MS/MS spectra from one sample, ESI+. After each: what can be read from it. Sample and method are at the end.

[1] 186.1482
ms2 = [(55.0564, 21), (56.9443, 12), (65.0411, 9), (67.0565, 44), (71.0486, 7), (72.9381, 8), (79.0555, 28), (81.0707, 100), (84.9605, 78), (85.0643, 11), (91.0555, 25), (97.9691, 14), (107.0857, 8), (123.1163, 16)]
Ion formula probably C10H20NO2+. This scan alone may not settle the call. Retention 3.4 min.

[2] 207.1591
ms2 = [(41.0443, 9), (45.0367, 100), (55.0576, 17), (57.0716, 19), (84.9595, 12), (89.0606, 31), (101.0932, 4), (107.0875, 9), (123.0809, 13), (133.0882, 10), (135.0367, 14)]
[M+H]+ of C10H22O4; best candidate, uncertain: Triethylene glycol monobutyl ether, CCCCOCCOCCOCCO. Much of the strong signal is not assigned to this ion. Retention 3.5 min.

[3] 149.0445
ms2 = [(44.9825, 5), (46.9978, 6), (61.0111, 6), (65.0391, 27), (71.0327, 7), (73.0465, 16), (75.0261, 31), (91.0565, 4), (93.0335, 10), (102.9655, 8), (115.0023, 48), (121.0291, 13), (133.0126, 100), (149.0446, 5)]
Not annotated. Retention 3.5 min.

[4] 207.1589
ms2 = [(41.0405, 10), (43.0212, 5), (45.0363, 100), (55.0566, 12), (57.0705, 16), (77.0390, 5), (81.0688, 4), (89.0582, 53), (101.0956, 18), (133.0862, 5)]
The ion is C10H23O4+. Much of the strong signal is not assigned to this ion. Retention 3.5 min.

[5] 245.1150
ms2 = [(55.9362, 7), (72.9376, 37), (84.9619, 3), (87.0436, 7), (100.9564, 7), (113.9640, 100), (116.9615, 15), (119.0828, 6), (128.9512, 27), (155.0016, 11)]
Ion formula probably C10H22KO4+. Another ion of the same compound would help confirm this. Much of the strong signal is not assigned to this ion. Retention 3.5 min.

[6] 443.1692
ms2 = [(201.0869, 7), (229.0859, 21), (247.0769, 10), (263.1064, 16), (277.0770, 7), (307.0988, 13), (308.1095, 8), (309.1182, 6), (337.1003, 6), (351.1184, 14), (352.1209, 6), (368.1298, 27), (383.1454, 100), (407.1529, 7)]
The ion is C24H27O8+. This scan alone may not settle the call. Retention 3.6 min.

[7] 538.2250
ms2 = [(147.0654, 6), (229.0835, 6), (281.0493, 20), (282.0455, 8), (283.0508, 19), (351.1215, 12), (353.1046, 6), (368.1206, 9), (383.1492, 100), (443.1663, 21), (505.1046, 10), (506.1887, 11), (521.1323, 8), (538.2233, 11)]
Ion formula probably C26H36NO11+. This scan alone may not settle the call. Much of the strong signal is not assigned to this ion. Retention 3.6 min.

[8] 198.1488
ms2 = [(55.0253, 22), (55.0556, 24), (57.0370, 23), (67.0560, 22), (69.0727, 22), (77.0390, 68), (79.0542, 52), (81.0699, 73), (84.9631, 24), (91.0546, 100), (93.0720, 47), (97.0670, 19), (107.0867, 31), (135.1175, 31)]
The ion is C11H20NO2+. This scan alone may not settle the call. Confidence 0.98. Retention 3.6 min.
Assigned peaks: 135.1175 C10H15+ loss of CH5NO2; 107.0867 C8H11+ loss of C3H9NO2; 91.0546 C7H7+; 81.0699 C6H9+; 79.0542 C6H7+; 77.0390 C6H5+

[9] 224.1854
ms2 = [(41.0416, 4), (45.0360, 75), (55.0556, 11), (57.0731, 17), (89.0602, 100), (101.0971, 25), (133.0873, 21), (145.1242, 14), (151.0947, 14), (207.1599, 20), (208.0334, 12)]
Likely Triethylene glycol monobutyl ether, CCCCOCCOCCOCCO (C10H22O4, [M+NH4]+). Retention 3.6 min.

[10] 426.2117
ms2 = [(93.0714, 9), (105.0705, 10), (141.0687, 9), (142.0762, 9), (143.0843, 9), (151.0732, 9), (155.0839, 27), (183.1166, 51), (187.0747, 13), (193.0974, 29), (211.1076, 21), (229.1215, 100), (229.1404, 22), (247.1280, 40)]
Ion C21H32NO8+, likely [M+NH4]+ of C21H28O8; structure open. This scan alone may not settle the call. Confidence 0.86. Retention 3.7 min.
Assigned peaks: 229.1215 C15H17O2+; 187.0747 C12H11O2+; 183.1166 C14H15+; 141.0687 C11H9+; 105.0705 C8H9+

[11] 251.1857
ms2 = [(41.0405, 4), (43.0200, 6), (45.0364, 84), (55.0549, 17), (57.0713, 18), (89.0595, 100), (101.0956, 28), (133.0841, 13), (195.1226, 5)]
[M+H]+ of C12H26O5; a weak lead is Tetraethyleneglycol monobutyl ether, CCCCOCCOCCOCCOCCO or something close to it. Class: Organooxygen compounds. Confidence 0.58. Retention 3.7 min.
Ranked candidates for C12H26O5 [M+H]+: Tetraethyleneglycol monobutyl ether, CCCCOCCOCCOCCOCCO, p=0.36; other, p=0.64
Assigned peaks: 195.1226 C8H19O5+ loss of C4H8; 101.0956 C6H13O+; 89.0595 C4H9O2+; 55.0549 C4H7+

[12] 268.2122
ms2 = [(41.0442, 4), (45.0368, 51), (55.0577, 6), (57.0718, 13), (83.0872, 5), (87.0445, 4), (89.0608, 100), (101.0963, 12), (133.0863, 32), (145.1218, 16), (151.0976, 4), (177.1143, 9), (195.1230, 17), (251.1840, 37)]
Likely Tetraethyleneglycol monobutyl ether, CCCCOCCOCCOCCOCCO (C12H26O5, [M+NH4]+). Class: Organooxygen compounds. Confidence 0.89. Retention 3.7 min.
Ranked candidates for C12H26O5 [M+NH4]+: Tetraethyleneglycol monobutyl ether, CCCCOCCOCCOCCOCCO, p=0.89; other, p=0.11
Assigned peaks: 251.1840 C12H27O5+ loss of NH3; 195.1230 C8H19O5+ loss of C4H11N; 151.0976 C6H15O4+; 145.1218 C8H17O2+; 133.0863 C6H13O3+; 101.0963 C6H13O+; 89.0608 C4H9O2+

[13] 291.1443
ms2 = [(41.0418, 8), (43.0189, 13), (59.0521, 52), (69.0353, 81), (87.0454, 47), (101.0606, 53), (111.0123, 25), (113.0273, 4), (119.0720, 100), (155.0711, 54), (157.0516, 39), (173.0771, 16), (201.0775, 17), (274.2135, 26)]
The ion is C13H23O7+. This scan alone may not settle the call. Much of the strong signal is not assigned to this ion. Retention 3.7 min.

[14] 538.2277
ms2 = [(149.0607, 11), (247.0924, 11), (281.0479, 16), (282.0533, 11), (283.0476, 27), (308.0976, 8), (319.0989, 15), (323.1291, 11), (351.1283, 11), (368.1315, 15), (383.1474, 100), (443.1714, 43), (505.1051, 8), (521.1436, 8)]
The ion is C26H36NO11+. Much of the strong signal is not assigned to this ion. Retention 3.7 min.

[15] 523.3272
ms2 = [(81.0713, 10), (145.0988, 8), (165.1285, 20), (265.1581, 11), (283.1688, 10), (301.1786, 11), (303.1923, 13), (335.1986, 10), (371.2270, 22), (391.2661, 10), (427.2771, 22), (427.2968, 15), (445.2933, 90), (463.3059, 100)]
Ion C29H47O8+, likely [M+H]+ of C29H46O8; structure open. Class: Steroids and steroid derivatives. Confidence 0.79. Retention 3.8 min.
Ranked candidates for C29H46O8 [M+H]+: Viticosterone E, CC(=O)OC(C)(C)CCC(O)C(C)(O)C1CCC2(O)C3=CC(=O)C4CC(O)C(O)CC4(C)C3CCC12C, p=0.38; other, p=0.62
Assigned peaks: 463.3059 C27H43O6+ loss of C2H4O2; 445.2933 C27H41O5+ loss of C2H6O3; 301.1786 C19H25O3+; 283.1688 C19H23O2+; 265.1581 C19H21O+; 165.1285 C11H17O+

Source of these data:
Source given for the study: unidentified soil organisms
MS platform: TripleTOF 5600
Method: positive mode, TripleTOF 5600
Material: soil
Dataset: Nitrogen deposition soil samples
Accession: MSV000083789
